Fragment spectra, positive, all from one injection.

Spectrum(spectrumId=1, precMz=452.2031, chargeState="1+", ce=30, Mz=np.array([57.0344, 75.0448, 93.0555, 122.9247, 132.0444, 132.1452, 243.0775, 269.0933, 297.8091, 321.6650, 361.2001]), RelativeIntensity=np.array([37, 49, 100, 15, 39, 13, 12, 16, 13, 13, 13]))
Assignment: Ion C21H30N3O8+, likely [M+NH4]+ of C21H26N2O8; structure open. This scan alone may not settle the call. Elutes at 1216 s.
Assigned peaks: 361.2001 C19H27N3O4+•; 243.0775 C13H11N2O3+; 132.0444 C8H6NO+; 93.0555 C3H9O3+; 75.0448 C3H7O2+; 57.0344 C3H5O+
Chance of each structure for C21H26N2O8 [M+NH4]+: O=C(Nc1ccc(Cc2ccc(NC(=O)OCC(O)CO)cc2)cc1)OCC(O)CO (in silico), p=0.17; O=C(Nc1ccc(Cc2ccc(NC(=O)OC(CO)CO)cc2)cc1)OC(CO)CO, p=0.05; not listed, p=0.78

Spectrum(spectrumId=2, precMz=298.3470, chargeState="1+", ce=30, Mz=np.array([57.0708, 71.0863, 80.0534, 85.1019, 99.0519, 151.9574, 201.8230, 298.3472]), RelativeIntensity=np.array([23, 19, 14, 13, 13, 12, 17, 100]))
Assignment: Ion formula C20H44N+; adduct and structure open. Elutes at 1243 s.

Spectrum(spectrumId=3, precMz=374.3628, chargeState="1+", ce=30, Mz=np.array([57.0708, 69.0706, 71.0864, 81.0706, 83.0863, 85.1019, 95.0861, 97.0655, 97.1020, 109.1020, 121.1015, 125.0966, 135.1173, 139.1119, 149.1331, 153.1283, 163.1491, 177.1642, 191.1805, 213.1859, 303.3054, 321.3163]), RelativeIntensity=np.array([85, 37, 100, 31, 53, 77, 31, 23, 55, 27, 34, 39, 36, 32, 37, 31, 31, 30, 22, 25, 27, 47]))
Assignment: Tentatively 9-hydroxydocosanoic acid, CCCCCCCCCCCCCC(O)CCCCCCCC(=O)O or a related isomer (C22H44O3, [M+NH4]+). Elutes at 1227 s.
Assigned peaks: 321.3163 C22H41O+ (2 H2O + NH3 lost); 303.3054 C22H39+ (H9NO3 lost); 191.1805 C14H23+; 177.1642 C13H21+; 163.1491 C12H19+; 153.1283 C10H17O+; 149.1331 C11H17+; 139.1119 C9H15O+; 135.1173 C10H15+; 125.0966 C8H13O+; 121.1015 C9H13+; 109.1020 C8H13+; 97.1020 C7H13+; 97.0655 C6H9O+; 95.0861 C7H11+; 85.1019 C6H13+; 83.0863 C6H11+; 81.0706 C6H9+; 71.0864 C5H11+; 69.0706 C5H9+; 57.0708 C4H9+
Chance of each structure for C22H44O3 [M+NH4]+: 9-hydroxydocosanoic acid, CCCCCCCCCCCCCC(O)CCCCCCCC(=O)O, p=0.08; 14-hydroxydocosanoic acid, CCCCCCCCC(O)CCCCCCCCCCCCC(=O)O, p=0.05; not listed, p=0.87

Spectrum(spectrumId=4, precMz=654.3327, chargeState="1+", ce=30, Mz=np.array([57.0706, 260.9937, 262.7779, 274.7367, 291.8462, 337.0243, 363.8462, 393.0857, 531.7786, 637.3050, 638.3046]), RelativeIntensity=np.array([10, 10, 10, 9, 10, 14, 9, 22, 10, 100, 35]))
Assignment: Best ion formula, uncertain: C33H54NO8P2+. Elutes at 1216 s.

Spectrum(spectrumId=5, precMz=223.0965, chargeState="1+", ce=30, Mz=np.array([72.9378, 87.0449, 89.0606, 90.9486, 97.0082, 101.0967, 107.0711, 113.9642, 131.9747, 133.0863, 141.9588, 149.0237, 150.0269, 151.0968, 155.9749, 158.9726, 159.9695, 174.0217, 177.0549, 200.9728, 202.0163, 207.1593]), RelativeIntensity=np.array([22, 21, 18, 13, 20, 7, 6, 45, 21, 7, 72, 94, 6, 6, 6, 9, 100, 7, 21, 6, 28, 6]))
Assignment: Ion formula C12H15O4+; adduct and structure open. Some main peaks are unassigned, so the spectrum may be mixed. Elutes at 1172 s.

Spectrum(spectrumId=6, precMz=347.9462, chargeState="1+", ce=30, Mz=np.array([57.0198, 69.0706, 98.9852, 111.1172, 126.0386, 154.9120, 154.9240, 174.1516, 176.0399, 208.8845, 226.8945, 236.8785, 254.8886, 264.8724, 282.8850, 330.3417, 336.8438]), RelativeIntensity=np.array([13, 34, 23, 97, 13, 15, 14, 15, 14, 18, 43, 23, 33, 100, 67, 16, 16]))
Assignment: Likely inorganic or metal-containing ion. Elutes at 1352 s.

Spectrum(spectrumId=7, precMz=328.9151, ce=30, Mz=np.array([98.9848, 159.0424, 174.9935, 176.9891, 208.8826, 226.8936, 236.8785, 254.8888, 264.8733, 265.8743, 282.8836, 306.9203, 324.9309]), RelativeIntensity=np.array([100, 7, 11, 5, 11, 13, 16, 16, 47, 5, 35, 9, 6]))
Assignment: Likely inorganic or metal-containing ion. Elutes at 1352 s.

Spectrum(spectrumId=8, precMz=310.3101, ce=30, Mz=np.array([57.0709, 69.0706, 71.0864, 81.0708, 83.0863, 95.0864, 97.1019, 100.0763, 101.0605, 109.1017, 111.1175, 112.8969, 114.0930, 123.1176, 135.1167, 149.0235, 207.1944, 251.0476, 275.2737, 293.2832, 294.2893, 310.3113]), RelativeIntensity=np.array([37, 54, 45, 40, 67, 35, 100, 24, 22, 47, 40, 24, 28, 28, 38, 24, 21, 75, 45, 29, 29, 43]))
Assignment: Probably FA 20:1 amide, C20H39NO, as [M+H]+. Elutes at 1323 s.
Assigned peaks: 310.3113 C20H40NO+ precursor; 275.2737 C20H35+ (H2O + NH3 lost); 135.1167 C10H15+; 123.1176 C9H15+; 111.1175 C8H15+; 109.1017 C8H13+; 100.0763 C5H10NO+; 97.1019 C7H13+; 95.0864 C7H11+; 83.0863 C6H11+; 81.0708 C6H9+; 71.0864 C5H11+; 69.0706 C5H9+; 57.0709 C4H9+

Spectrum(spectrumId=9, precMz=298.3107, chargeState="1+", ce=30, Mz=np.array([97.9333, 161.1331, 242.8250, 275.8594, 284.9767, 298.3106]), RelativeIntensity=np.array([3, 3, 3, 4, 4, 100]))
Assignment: Best ion formula, uncertain: C19H40NO+. Elutes at 1345 s.

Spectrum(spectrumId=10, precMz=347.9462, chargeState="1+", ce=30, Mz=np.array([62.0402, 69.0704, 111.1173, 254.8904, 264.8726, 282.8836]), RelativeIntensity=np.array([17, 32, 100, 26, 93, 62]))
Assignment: Likely inorganic or metal-containing ion. Elutes at 1163 s.

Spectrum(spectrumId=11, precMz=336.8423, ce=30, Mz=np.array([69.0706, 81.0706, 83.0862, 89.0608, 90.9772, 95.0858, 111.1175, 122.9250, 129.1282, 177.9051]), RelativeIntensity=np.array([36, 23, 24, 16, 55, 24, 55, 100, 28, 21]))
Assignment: Likely inorganic or metal-containing ion. Elutes at 1387 s.

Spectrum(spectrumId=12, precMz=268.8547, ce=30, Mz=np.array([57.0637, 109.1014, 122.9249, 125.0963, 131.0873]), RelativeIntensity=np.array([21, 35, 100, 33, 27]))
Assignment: Formula: undetermined. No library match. Elutes at 1299 s.

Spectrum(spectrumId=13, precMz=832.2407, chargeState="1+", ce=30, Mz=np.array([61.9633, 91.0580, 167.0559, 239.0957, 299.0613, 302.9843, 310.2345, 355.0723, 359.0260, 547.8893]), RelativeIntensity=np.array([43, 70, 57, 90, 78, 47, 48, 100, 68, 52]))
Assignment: Likely siloxane background ion. Elutes at 1392 s.

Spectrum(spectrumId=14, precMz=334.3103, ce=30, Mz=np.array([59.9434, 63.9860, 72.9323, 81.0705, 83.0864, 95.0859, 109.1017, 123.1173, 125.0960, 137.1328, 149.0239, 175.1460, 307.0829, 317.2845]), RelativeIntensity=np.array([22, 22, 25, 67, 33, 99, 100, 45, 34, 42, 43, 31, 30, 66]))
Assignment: Ion formula C22H40NO+; adduct and structure open. This scan alone may not settle the call. Elutes at 1268 s.
Assigned peaks: 317.2845 C22H37O+ (NH3 lost); 137.1328 C10H17+; 125.0960 C8H13O+; 123.1173 C9H15+; 109.1017 C8H13+; 95.0859 C7H11+; 83.0864 C6H11+; 81.0705 C6H9+

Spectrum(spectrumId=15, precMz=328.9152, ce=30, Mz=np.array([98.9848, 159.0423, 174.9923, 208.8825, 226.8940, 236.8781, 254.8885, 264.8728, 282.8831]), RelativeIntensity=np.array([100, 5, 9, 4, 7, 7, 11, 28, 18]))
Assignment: Likely inorganic or metal-containing ion. The spectrum may be mixed. Elutes at 1231 s.

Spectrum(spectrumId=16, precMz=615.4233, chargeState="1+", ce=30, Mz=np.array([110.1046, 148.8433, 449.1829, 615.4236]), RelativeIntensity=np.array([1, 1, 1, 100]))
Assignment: Best ion formula, uncertain: C35H60NaO7+. Another ion of the same compound would help confirm this. Elutes at 1415 s.

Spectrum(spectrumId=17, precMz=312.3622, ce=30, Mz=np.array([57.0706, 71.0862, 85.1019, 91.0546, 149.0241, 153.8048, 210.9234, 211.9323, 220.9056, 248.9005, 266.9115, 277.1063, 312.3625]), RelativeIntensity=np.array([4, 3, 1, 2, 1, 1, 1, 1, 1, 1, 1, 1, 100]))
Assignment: Formula: undetermined. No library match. Elutes at 1241 s.

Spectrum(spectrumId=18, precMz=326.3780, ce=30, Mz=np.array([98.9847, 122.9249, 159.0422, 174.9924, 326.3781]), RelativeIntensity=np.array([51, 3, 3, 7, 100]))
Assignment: Best ion formula, uncertain: C22H48N+. Elutes at 1251 s.

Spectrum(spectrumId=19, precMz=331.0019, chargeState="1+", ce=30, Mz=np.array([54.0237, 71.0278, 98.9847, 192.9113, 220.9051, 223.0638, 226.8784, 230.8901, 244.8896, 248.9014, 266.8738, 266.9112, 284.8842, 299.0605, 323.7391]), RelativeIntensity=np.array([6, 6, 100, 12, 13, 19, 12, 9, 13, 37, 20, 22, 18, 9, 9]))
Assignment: Likely inorganic or metal-containing ion. Elutes at 1172 s.

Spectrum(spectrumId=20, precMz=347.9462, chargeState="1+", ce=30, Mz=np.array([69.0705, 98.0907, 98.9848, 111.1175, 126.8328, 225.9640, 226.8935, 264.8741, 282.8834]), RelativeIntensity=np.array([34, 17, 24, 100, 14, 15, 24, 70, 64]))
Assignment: Likely inorganic or metal-containing ion. Elutes at 1238 s.

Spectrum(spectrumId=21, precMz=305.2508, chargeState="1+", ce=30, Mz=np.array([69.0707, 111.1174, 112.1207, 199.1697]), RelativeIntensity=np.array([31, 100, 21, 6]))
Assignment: [M+NH4]+ of C16H30O4; best candidate, uncertain: 2,2,4-Trimethyl-1,3-pentadienol diisobutyrate, CC(C)C(=O)OCC(C)(C)C(OC(=O)C(C)C)C(C)C. The selected precursor is its M+1 isotope peak. Elutes at 1181 s.

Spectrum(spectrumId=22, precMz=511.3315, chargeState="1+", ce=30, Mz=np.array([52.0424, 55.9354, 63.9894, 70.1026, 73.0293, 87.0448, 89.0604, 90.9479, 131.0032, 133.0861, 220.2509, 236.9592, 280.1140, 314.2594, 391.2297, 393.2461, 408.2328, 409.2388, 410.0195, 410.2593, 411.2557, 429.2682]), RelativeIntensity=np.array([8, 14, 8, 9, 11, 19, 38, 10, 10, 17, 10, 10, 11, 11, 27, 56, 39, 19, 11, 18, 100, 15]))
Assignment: Formula: undetermined. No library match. Elutes at 1223 s.

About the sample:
Organism listed for the study: Reticulitermes speratus
Instrument: Q Exactive
Sample: isolate: QF_MT548; organism: Reticulitermes speratus; tissue: Queen food
